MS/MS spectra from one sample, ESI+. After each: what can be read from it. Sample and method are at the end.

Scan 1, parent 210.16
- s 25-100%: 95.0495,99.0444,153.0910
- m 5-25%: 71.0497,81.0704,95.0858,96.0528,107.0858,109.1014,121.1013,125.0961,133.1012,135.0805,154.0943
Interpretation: Fragments with one fitting formula: 135.0805 C9H11O+, 133.1012 C10H13+, 125.0961 C8H13O+, 109.1014 C8H13+, 107.0858 C8H11+, 95.0858 C7H11+, 95.0495 C6H7O+, 81.0704 C6H9+, 71.0497 C4H7O+. Retention 110 s.

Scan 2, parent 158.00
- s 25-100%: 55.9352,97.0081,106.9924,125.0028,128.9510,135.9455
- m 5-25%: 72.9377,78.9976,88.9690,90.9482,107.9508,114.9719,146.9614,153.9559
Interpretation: Reads as inorganic or metal-containing ion. (p = 0.80). Retention 113 s.

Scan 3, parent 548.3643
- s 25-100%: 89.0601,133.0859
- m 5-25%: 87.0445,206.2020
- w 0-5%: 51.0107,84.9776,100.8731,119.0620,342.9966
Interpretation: Fragments with one fitting formula: 133.0859 C6H13O3+, 89.0601 C4H9O2+, 87.0445 C4H7O2+. Often a marker: 133.0859 (polyethylene glycol unit), 89.0601 (polyethylene glycol unit); isomers are possible. Retention 116 s.

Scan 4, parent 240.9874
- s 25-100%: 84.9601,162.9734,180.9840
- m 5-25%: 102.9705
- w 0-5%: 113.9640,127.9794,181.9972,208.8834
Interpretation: Reads as inorganic or metal-containing ion. (p = 0.80). Retention 116 s.

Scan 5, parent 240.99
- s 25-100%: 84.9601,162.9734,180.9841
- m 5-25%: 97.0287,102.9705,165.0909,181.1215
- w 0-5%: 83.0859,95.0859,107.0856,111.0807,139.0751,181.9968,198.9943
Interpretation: Reads as inorganic or metal-containing ion. (p = 0.80). Retention 120 s.

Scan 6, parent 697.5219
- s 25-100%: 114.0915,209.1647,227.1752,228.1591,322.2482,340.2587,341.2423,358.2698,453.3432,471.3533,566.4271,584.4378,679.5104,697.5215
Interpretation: Fragments with one fitting formula: 114.0915 C6H12NO+. Retention 120 s.

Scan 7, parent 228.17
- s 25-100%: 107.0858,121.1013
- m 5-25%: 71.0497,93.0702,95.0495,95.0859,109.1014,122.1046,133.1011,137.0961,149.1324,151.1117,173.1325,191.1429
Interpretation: Fragments with one fitting formula: 151.1117 C10H15O+, 137.0961 C9H13O+, 109.1014 C8H13+, 107.0858 C8H11+, 95.0859 C7H11+, 95.0495 C6H7O+, 93.0702 C7H9+, 71.0497 C4H7O+. Retention 122 s.

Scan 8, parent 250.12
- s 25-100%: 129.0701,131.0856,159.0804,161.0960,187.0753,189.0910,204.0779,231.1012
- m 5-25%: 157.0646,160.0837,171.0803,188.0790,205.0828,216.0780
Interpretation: Fragments with one fitting formula: 171.0803 C12H11O+, 161.0960 C11H13O+, 159.0804 C11H11O+, 157.0646 C11H9O+, 131.0856 C10H11+, 129.0701 C10H9+. Retention 122 s.

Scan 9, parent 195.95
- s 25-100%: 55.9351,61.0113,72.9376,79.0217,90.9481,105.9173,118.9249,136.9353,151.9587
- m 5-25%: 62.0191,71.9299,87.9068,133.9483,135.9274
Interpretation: Reads as inorganic or metal-containing ion. (p = 0.80). Retention 123 s.

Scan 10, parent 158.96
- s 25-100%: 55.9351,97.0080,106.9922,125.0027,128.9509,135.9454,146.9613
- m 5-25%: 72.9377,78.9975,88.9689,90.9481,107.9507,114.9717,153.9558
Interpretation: Reads as inorganic or metal-containing ion. (p = 0.80). Retention 123 s.

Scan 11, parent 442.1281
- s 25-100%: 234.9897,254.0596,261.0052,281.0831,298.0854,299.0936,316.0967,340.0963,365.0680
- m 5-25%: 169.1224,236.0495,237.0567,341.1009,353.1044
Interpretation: Fragments with one fitting formula: 169.1224 C10H17O2+. Retention 125 s.

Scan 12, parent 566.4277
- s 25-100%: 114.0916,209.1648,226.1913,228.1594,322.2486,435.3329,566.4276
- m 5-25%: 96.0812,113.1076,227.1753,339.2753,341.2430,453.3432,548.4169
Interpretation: Fragments with one fitting formula: 114.0916 C6H12NO+, 113.1076 C6H13N2+, 96.0812 C6H10N+. Retention 127 s.

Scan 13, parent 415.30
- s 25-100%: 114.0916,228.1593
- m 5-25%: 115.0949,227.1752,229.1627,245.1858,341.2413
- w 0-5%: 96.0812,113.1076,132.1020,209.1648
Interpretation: Fragments with one fitting formula: 114.0916 C6H12NO+. Retention 127 s.

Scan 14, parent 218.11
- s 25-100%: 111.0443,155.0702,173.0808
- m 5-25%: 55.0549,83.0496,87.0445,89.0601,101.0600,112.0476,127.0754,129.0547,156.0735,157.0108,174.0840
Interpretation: Tentatively Lactone G (AA-DEG), O=C1CCCCC(=O)OCCOCCO1 (C10H16O5, [M+H]+). What was isolated is the M+1 isotope of that ion. (p = 0.55). Retention 127 s.

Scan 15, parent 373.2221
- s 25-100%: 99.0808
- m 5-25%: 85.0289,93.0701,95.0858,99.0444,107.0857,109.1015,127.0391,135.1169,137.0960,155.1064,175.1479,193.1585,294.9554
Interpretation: Fragments with one fitting formula: 137.0960 C9H13O+, 135.1169 C10H15+, 127.0391 C6H7O3+, 109.1015 C8H13+, 107.0857 C8H11+, 99.0808 C6H11O+, 99.0444 C5H7O2+, 95.0858 C7H11+, 93.0701 C7H9+, 85.0289 C4H5O2+. Retention 127 s.

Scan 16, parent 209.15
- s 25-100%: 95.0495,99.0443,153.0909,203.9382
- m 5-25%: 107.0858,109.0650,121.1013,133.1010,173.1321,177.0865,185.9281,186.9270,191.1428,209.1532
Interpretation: Unassigned. Retention 128 s.

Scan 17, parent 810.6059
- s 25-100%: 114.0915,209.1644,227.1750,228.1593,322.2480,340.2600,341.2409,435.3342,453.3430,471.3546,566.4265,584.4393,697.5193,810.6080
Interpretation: Fragments with one fitting formula: 114.0915 C6H12NO+. Retention 129 s.

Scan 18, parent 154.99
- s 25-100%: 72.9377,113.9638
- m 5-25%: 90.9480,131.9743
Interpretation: Reads as inorganic or metal-containing ion. (p = 0.80). Retention 129 s.

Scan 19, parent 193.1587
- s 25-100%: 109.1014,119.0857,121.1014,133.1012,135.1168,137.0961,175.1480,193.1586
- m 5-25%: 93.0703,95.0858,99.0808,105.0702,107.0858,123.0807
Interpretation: Fragments with one fitting formula: 137.0961 C9H13O+, 135.1168 C10H15+, 133.1012 C10H13+, 123.0807 C8H11O+, 119.0857 C9H11+, 109.1014 C8H13+, 107.0858 C8H11+, 105.0702 C8H9+, 99.0808 C6H11O+, 95.0858 C7H11+, 93.0703 C7H9+. Retention 129 s.

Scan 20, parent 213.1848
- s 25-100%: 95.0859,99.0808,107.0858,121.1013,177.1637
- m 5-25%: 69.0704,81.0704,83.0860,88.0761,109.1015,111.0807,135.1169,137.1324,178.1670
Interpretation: Fragments with one fitting formula: 137.1324 C10H17+, 111.0807 C7H11O+, 109.1015 C8H13+, 99.0808 C6H11O+, 95.0859 C7H11+, 83.0860 C6H11+, 81.0704 C6H9+, 69.0704 C5H9+. Retention 129 s.

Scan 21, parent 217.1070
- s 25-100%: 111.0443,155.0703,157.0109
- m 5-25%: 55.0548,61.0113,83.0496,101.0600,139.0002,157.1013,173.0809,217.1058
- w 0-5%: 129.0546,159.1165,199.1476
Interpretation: Fragments with one fitting formula: 155.0703 C8H11O3+, 111.0443 C6H7O2+, 101.0600 C5H9O2+, 83.0496 C5H7O+. Retention 130 s.

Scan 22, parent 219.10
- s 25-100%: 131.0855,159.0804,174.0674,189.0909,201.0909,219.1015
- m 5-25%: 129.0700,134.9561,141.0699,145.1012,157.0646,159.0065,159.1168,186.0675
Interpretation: Fragments with one fitting formula: 159.1168 C12H15+, 159.0804 C11H11O+, 145.1012 C11H13+, 141.0699 C11H9+, 131.0855 C10H11+, 129.0700 C10H9+. Retention 130 s.

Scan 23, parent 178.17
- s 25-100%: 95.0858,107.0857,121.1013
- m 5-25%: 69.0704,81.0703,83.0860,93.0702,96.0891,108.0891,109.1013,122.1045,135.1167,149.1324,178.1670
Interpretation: Fragments with one fitting formula: 149.1324 C11H17+, 135.1167 C10H15+, 109.1013 C8H13+, 107.0857 C8H11+. Retention 130 s.

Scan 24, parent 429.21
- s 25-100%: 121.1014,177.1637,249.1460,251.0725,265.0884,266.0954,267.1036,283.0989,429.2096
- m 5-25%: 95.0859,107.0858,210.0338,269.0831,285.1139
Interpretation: Fragments with one fitting formula: 107.0858 C8H11+, 95.0859 C7H11+. Retention 131 s.

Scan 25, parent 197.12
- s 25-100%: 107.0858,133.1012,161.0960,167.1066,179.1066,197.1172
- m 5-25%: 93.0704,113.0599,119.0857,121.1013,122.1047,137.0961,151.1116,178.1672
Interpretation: No annotation. Retention 132 s.

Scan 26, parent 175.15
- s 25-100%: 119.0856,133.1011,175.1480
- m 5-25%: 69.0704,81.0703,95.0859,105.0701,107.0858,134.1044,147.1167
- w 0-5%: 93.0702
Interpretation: Fragments with one fitting formula: 133.1011 C10H13+, 119.0856 C9H11+, 107.0858 C8H11+, 105.0701 C8H9+, 95.0859 C7H11+, 81.0703 C6H9+, 69.0704 C5H9+. Retention 133 s.

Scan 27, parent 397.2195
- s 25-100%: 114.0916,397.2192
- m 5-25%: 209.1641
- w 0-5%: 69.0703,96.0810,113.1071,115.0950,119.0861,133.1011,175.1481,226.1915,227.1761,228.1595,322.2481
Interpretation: Fragments with one fitting formula: 133.1011 C10H13+, 114.0916 C6H12NO+, 113.1071 C6H13N2+, 96.0810 C6H10N+, 69.0703 C5H9+. Retention 133 s.

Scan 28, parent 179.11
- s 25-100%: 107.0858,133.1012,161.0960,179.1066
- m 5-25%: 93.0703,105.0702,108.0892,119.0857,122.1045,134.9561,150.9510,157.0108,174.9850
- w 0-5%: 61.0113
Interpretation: Not annotated. Retention 134 s.

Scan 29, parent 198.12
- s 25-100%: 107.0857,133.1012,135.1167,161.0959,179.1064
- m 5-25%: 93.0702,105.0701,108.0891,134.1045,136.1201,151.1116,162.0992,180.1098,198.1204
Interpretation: [M+H]+ of C11H16O3, probably Loliolide, CC1(C)CC(O)CC2(C)OC(=O)C=C12. Class: Benzofurans. What was isolated is the M+1 isotope of that ion. (p = 0.79). Retention 135 s.

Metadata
Species: Euphorbiaceae
Instrument: Q-Exactive Plus
Preparation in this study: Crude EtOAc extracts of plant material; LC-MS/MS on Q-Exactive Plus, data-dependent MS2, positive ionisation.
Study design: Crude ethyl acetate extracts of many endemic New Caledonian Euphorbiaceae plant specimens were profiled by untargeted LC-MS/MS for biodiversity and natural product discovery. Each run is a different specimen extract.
Method: Q-Exactive Plus, ddMS2, positive mode
Setting: New Caledonia
Extract: ethyl acetate
Material: plant crude extract
Data set: New Caledonian Euphorbiaceae part2
